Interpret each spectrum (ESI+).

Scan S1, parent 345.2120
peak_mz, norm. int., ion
84.0451, 298, C4H6NO+
84.0798, 473, C5H10N+
86.0964, 532, C5H12N+
98.0247, 281, 
110.0217, 234, 
110.0713, 778, C5H8N3+
120.0808, 455, C8H10N+
127.0852, 513, C6H11N2O+
129.1013, 464, C6H13N2O+
130.0852, 313, C6H12NO2+
136.0777, 233, 
141.1004, 577, 
152.0692, 999, C8H10NO2+
156.1036, 256, 
158.0952, 237, C11H12N+
159.0940, 406, 
169.0978, 278, 
183.1122, 293, C9H15N2O2+
186.1210, 400, 
187.1032, 377, 
198.0747, 571, C9H12NO4+
201.1194, 309, 
ID: C15H29N4O5+; most likely C15H28N4O5 as [M+H]+. No structure assigned. This scan alone may not settle the call. Retention time: 2.9 min.
Candidates for C15H28N4O5 [M+H]+, with the chance of each: Asn-Val-Leu, CC(C)CC(NC(=O)C(NC(=O)C(N)CC(N)=O)C(C)C)C(=O)O, p=0.17 | Asn-Val-Ile, CCC(C)C(NC(=O)C(NC(=O)C(N)CC(N)=O)C(C)C)C(=O)O, p=0.05 | not listed, p=0.78

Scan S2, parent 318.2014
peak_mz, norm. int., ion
84.0450, 232, C4H6NO+
84.0794, 420, 
86.0976, 426, 
103.0546, 192, C8H7+
110.0729, 613, 
114.0912, 267, C6H12NO+
120.0831, 222, 
122.0717, 138, C6H8N3+
129.1017, 281, C6H13N2O+
130.0646, 416, C9H8N+
130.0867, 165, C6H12NO2+
132.0810, 539, C9H10N+
136.0765, 304, 
144.0811, 400, C10H10N+
146.0600, 999, C9H8NO+
158.0876, 190, 
159.0944, 599, 
170.0604, 252, C11H8NO+
173.1244, 428, 
175.1215, 158, C11H15N2+
188.0714, 975, 
226.1264, 150, 
ID: C14H28N3O5+; most likely C14H27N3O5 as [M+H]+. No structure assigned. This scan alone may not settle the call. Retention time: 2.9 min.

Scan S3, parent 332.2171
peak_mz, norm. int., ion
84.0795, 218, C5H10N+
86.0976, 264, 
110.0721, 598, 
120.0791, 190, 
128.1073, 248, C7H14NO+
129.1037, 401, 
130.0624, 393, 
130.0872, 143, 
132.0813, 267, C9H10N+
140.0790, 127, 
142.0672, 140, 
146.0596, 622, C9H8NO+
156.0785, 255, 
159.0909, 346, C10H11N2+
170.0603, 186, C11H8NO+
173.1284, 472, C8H17N2O2+
175.1207, 130, 
187.0871, 143, 
188.0713, 999, 
195.1158, 222, 
225.1032, 141, 
255.1470, 169, C13H21NO4+•
ID: Composition C15H30N3O5+; not identified further. This scan alone may not settle the call. Retention time: 2.9 min.

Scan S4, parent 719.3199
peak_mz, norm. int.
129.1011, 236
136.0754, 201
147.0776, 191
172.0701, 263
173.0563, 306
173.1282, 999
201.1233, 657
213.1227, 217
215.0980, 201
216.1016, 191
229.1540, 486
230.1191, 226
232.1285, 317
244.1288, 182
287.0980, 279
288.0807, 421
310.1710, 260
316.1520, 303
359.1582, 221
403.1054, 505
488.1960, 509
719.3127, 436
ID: Fragments with one fitting formula: 172.0701 C6H10N3O3+. Ranked ion formulas (unconfirmed): C28H47N8O14+ (100% of fragment height). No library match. Retention time: 2.9 min.

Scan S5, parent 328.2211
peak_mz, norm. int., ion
84.0780, 314, 
86.0946, 243, 
98.0602, 168, C5H8NO+
110.0706, 619, C5H8N3+
116.0720, 107, 
120.0812, 443, C8H10N+
129.1013, 300, C6H13N2O+
130.0860, 194, C6H12NO2+
140.0875, 108, 
146.0581, 120, 
147.1103, 162, 
155.0830, 102, 
156.0772, 250, 
169.1337, 130, C9H17N2O+
173.1270, 190, C8H17N2O2+
175.1205, 159, 
183.1482, 226, C10H19N2O+
186.1265, 148, C13H16N+
201.1256, 105, C14H17O+
215.1374, 999, C10H19N2O3+
216.1457, 126, 
229.1566, 737, C14H19N3+•
ID: Tentatively Ile-Pro-Val, CCC(C)C(N)C(=O)N1CCCC1C(=O)NC(C(=O)O)C(C)C or a related isomer (C16H29N3O4, [M+H]+). This scan alone may not settle the call. Retention time: 2.9 min.
Candidates for C16H29N3O4 [M+H]+, with the chance of each: Leu-Pro-Val, CC(C)CC(N)C(=O)N1CCCC1C(=O)NC(C(=O)O)C(C)C, p=0.22 | Ile-Pro-Val, CCC(C)C(N)C(=O)N1CCCC1C(=O)NC(C(=O)O)C(C)C, p=0.18 | not listed, p=0.60

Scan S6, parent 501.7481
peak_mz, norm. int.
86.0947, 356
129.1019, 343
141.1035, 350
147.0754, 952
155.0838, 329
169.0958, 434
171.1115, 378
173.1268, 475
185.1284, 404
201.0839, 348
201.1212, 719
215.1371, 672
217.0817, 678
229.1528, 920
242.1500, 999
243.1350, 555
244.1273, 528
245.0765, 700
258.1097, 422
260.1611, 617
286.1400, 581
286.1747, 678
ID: Fragments with one fitting formula: 147.0754 C5H11N2O3+. Formula: undetermined. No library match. Retention time: 3.0 min.

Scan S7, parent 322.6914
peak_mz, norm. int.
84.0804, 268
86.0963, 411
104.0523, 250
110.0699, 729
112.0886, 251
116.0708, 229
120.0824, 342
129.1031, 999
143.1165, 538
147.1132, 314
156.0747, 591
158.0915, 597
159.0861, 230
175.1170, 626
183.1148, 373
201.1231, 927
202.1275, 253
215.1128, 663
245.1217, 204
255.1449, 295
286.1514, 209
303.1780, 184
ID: Fragments with one fitting formula: 116.0708 C5H10NO2+, 86.0963 C5H12N+, 84.0804 C5H10N+. Commonly read as 86.0963 (leucine or isoleucine immonium), 84.0804 (lysine or pipecolate immonium), though other structures fit. Formula: undetermined. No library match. Retention time: 3.0 min.

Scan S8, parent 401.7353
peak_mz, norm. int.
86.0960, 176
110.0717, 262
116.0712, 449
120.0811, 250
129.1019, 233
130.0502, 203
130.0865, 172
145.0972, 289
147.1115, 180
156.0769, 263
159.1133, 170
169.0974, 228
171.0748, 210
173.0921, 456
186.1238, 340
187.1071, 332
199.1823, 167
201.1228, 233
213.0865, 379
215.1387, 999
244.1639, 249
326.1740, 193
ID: Fragments with one fitting formula: 147.1115 C6H15N2O2+, 130.0865 C6H12NO2+, 130.0502 C5H8NO3+, 120.0811 C8H10N+, 116.0712 C5H10NO2+, 86.0960 C5H12N+. Commonly read as 120.0811 (phenylalanine immonium), 86.0960 (leucine or isoleucine immonium), though other structures fit. Formula: undetermined. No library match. Retention time: 3.0 min.

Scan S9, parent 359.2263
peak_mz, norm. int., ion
84.0427, 244, 
84.0798, 174, C5H10N+
86.0966, 460, C5H12N+
110.0713, 228, C5H8N3+
110.0957, 183, C7H12N+
116.0693, 182, C5H10NO2+
129.0664, 254, C5H9N2O2+
129.1022, 281, C6H13N2O+
141.1017, 305, C7H13N2O+
152.1055, 226, C9H14NO+
156.1031, 798, 
157.1082, 203, 
158.0927, 342, C6H12N3O2+
169.1318, 212, C9H17N2O+
175.1190, 583, C6H15N4O2+
183.1123, 710, C9H15N2O2+
196.1423, 383, 
197.1258, 779, 
201.1221, 999, C9H17N2O3+
214.1551, 340, C10H20N3O2+
229.1204, 340, 
246.1532, 299, 
ID: C16H31N4O5+; most likely C16H30N4O5 as [M+H]+. No structure assigned. This scan alone may not settle the call. Retention time: 3.0 min.
Candidates for C16H30N4O5 [M+H]+, with the chance of each: Ile-Gln-Val, CCC(C)C(N)C(=O)NC(CCC(N)=O)C(=O)NC(C(=O)O)C(C)C, p=0.15 | Leu-Gln-Val, CC(C)CC(N)C(=O)NC(CCC(N)=O)C(=O)NC(C(=O)O)C(C)C, p=0.07 | not listed, p=0.78

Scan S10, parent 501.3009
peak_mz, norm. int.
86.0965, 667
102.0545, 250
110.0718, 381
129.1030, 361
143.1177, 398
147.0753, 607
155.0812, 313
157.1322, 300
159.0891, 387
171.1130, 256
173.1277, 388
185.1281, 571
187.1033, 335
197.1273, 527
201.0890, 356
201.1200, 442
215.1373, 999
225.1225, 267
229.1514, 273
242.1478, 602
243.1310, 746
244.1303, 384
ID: Fragments with one fitting formula: 147.0753 C5H11N2O3+, 143.1177 C7H15N2O+, 102.0545 C4H8NO2+, 86.0965 C5H12N+. Commonly read as 86.0965 (leucine or isoleucine immonium), though other structures fit. Formula: undetermined. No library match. Retention time: 3.0 min.

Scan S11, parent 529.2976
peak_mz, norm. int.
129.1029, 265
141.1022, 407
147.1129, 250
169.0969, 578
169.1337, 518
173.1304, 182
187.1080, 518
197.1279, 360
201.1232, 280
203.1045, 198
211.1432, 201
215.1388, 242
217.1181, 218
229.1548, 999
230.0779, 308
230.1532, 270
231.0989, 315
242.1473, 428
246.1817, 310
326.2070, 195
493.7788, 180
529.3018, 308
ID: Fragments with one fitting formula: 169.1337 C9H17N2O+, 141.1022 C7H13N2O+. Formula: undetermined. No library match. Retention time: 3.0 min.

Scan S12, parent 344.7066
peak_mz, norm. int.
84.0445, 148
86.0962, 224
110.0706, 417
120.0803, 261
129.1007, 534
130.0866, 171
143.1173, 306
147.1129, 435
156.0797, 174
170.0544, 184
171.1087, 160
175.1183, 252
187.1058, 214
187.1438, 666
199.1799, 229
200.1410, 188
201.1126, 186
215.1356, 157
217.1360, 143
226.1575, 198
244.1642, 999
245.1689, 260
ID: Fragments with one fitting formula: 130.0866 C6H12NO2+, 120.0803 C8H10N+, 86.0962 C5H12N+, 84.0445 C4H6NO+. Commonly read as 120.0803 (phenylalanine immonium), 86.0962 (leucine or isoleucine immonium), though other structures fit. Formula: undetermined. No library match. Retention time: 3.1 min.

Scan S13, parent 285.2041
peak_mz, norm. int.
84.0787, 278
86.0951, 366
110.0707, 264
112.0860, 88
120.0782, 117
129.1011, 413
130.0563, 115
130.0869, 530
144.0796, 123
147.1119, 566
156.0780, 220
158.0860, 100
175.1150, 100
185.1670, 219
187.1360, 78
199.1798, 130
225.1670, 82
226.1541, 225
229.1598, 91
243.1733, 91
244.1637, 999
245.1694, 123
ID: Fragments with one fitting formula: 112.0860 C5H10N3+, 86.0951 C5H12N+. Commonly read as 86.0951 (leucine or isoleucine immonium), though other structures fit. Formula: undetermined. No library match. Retention time: 3.1 min.

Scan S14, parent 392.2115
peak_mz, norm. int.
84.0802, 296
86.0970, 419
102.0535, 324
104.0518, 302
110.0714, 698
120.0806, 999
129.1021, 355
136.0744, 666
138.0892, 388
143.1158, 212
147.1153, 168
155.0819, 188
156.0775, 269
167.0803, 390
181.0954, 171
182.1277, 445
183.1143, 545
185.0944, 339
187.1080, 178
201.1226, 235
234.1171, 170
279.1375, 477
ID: Fragments with one fitting formula: 129.1021 C6H13N2O+, 120.0806 C8H10N+, 86.0970 C5H12N+, 84.0802 C5H10N+. Commonly read as 120.0806 (phenylalanine immonium), 86.0970 (leucine or isoleucine immonium), 84.0802 (lysine or pipecolate immonium), though other structures fit. Formula: undetermined. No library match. Retention time: 3.1 min.

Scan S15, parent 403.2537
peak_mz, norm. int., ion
84.0451, 59, C4H6NO+
86.0965, 383, C5H12N+
104.0543, 72, 
110.0726, 136, 
120.0817, 117, 
127.0867, 58, C6H11N2O+
129.1029, 247, 
130.0556, 69, 
132.0810, 66, C9H10N+
136.0773, 106, 
143.1174, 999, C7H15N2O+
144.1207, 62, 
147.1091, 57, 
159.0913, 150, C10H11N2+
170.0566, 62, 
171.1119, 114, C8H15N2O2+
173.1283, 60, C8H17N2O2+
186.1250, 76, 
199.1796, 57, C11H23N2O+
201.1220, 76, C9H17N2O3+
204.1336, 59, C8H18N3O3+
230.1411, 60, 
ID: C18H35N4O6+; most likely C18H34N4O6 as [M+H]+. No structure assigned. This scan alone may not settle the call. Retention time: 3.1 min.

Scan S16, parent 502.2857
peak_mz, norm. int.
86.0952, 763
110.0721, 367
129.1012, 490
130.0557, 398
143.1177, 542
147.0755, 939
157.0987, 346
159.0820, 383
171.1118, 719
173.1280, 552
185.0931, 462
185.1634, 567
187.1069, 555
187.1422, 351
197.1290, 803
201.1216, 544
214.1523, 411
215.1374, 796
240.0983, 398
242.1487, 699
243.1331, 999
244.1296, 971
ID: Fragments with one fitting formula: 147.0755 C5H11N2O3+, 143.1177 C7H15N2O+, 86.0952 C5H12N+. Commonly read as 86.0952 (leucine or isoleucine immonium), though other structures fit. Formula: undetermined. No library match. Retention time: 3.1 min.

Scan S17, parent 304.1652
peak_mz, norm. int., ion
84.0431, 57, C4H6NO+
84.0803, 79, C5H10N+
95.0584, 40, 
103.0558, 51, 
110.0701, 252, C5H8N3+
118.0632, 131, 
120.0799, 97, C8H10N+
122.0688, 40, 
129.1007, 58, 
130.0664, 178, 
132.0796, 161, C9H10N+
136.0771, 38, 
142.0573, 51, 
143.0501, 41, 
143.0732, 63, 
144.0788, 174, 
146.0596, 999, C9H8NO+
147.0619, 69, 
159.0911, 235, C10H11N2+
170.0617, 133, 
188.0689, 701, C11H10NO2+
189.0791, 48, 
ID: Tentatively Val-trp, CC(C)C(N)C(=O)NC(Cc1c[nH]c2ccccc12)C(=O)O or a related isomer (C16H21N3O3, [M+H]+). Retention time: 3.1 min.
Candidates for C16H21N3O3 [M+H]+, with the chance of each: Val-trp, CC(C)C(N)C(=O)NC(Cc1c[nH]c2ccccc12)C(=O)O, p=0.58 | 2-(2-aminopentanoylamino)-3-(1H-indol-3-yl)propanoic acid, CCCC(N)C(=O)NC(Cc1c[nH]c2ccccc12)C(=O)O, p=0.07 | tryptophylvaline, CC(C)C(NC(=O)C(N)Cc1c[nH]c2ccccc12)C(=O)O, p=0.04 | not listed, p=0.31

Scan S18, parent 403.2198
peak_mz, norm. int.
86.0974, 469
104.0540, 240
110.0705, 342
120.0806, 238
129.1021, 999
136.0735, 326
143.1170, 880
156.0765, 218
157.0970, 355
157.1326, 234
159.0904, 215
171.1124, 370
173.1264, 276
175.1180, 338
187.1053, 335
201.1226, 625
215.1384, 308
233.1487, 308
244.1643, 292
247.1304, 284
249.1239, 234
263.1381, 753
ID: Fragments with one fitting formula: 159.0904 C10H11N2+, 129.1021 C6H13N2O+, 120.0806 C8H10N+, 110.0705 C5H8N3+. Commonly read as 159.0904 (tryptophan immonium), 120.0806 (phenylalanine immonium), 110.0705 (histidine immonium), though other structures fit. Formula: undetermined. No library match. Retention time: 3.1 min.

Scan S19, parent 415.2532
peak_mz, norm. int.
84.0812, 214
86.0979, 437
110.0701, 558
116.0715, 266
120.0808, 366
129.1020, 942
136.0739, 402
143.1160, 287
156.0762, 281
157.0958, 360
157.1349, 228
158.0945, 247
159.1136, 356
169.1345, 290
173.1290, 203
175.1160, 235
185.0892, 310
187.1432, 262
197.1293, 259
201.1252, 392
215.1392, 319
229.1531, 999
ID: Fragments with one fitting formula: 129.1020 C6H13N2O+, 120.0808 C8H10N+, 110.0701 C5H8N3+, 84.0812 C5H10N+. Commonly read as 120.0808 (phenylalanine immonium), 110.0701 (histidine immonium), 84.0812 (lysine or pipecolate immonium), though other structures fit. Formula: undetermined. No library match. Retention time: 3.1 min.

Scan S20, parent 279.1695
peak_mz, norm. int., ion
84.0458, 135, 
84.0805, 51, C5H10N+
86.0942, 96, 
91.0567, 77, 
93.0695, 60, C7H9+
94.0745, 48, 
96.0460, 44, 
103.0552, 532, 
104.0587, 66, 
110.0726, 408, 
118.0622, 97, 
120.0799, 999, C8H10N+
121.0822, 106, 
122.0771, 49, 
129.0938, 42, 
130.0649, 107, C9H8N+
130.0868, 53, C6H12NO2+
159.0912, 51, C10H11N2+
175.1176, 64, 
178.1311, 81, 
202.0535, 44, 
206.1254, 53, 
ID: Tentatively Phenylalanylisoleucine, CCC(C)C(NC(=O)C(N)Cc1ccccc1)C(=O)O or a related isomer (C15H22N2O3, [M+H]+). Class: Carboxylic acids and derivatives. Retention time: 3.2 min.
Candidates for C15H22N2O3 [M+H]+, with the chance of each: Phenylalanylisoleucine, CCC(C)C(NC(=O)C(N)Cc1ccccc1)C(=O)O, p=0.10 | H-Phe-Leu-OH, CC(C)CC(NC(=O)C(N)Cc1ccccc1)C(=O)O, p=0.06 | H-Leu-Phe-OH, CC(C)CC(N)C(=O)NC(Cc1ccccc1)C(=O)O, p=0.03 | not listed, p=0.81

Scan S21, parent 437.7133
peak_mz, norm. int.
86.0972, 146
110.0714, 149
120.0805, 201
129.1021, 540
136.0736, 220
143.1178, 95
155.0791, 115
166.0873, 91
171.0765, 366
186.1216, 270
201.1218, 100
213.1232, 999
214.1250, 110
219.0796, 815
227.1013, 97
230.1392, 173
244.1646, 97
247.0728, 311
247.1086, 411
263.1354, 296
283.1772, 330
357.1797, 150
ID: Fragments with one fitting formula: 143.1178 C7H15N2O+, 129.1021 C6H13N2O+, 120.0805 C8H10N+. Commonly read as 120.0805 (phenylalanine immonium), though other structures fit. Formula: undetermined. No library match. Retention time: 3.2 min.

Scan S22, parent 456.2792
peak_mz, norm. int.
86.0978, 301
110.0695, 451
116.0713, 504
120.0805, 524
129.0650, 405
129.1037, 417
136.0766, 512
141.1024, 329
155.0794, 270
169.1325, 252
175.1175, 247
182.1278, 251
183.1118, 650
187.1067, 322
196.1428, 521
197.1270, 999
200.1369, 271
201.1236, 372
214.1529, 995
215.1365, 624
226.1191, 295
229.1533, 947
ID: Fragments with one fitting formula: 141.1024 C7H13N2O+, 129.0650 C5H9N2O2+, 120.0805 C8H10N+. Commonly read as 120.0805 (phenylalanine immonium), though other structures fit. Formula: undetermined. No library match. Retention time: 3.2 min.

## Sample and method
Organism: Mus musculus
Acquired on: maXis
Method: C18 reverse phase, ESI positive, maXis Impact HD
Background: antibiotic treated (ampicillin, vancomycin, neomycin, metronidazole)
Health: healthy
Treatment: vehicle gavage
Material: duodenum
Extract: methanol-water (7:3)
Dataset: Antibiotic Mice All Tissue
MassIVE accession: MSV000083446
